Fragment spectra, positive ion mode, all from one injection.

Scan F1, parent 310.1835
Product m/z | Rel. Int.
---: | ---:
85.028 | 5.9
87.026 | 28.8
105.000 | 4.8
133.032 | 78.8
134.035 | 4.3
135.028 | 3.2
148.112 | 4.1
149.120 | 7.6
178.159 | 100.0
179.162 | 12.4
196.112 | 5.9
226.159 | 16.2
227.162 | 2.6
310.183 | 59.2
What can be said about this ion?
Ranked ion formulas (unconfirmed): C17H28NO2S+ (88% of fragment height). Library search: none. It comes off at 11.9 min.

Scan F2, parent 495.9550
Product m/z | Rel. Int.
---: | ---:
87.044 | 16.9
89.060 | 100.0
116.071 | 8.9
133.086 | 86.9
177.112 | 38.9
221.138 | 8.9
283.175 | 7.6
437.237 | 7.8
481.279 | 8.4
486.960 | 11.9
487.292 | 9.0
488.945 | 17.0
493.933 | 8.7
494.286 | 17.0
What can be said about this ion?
Low-mass fragments fit 116.071 C5H10NO2+, 89.060 C4H9O2+, 87.044 C4H7O2+. No confident formula. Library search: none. It comes off at 11.9 min.

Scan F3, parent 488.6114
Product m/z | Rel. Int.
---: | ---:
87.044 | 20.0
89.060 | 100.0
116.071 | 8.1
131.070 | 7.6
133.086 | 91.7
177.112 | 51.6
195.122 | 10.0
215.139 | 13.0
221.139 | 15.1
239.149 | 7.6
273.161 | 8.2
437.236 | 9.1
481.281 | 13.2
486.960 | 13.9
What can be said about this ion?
Low-mass fragments fit 116.071 C5H10NO2+, 89.060 C4H9O2+, 87.044 C4H7O2+. No confident formula. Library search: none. It comes off at 11.9 min.

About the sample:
Organism or sample type: Xenorhabdus eapokensis
Acquired on: impact
Material: bacterial culture extract
Extract: n-butanol extract of XAD-16 resin
Method: UPLC-ESI-qTOF Impact II, positive mode
Title: Xenorhabdus eapokensis
Keywords: Xenorhabdus, extract screen
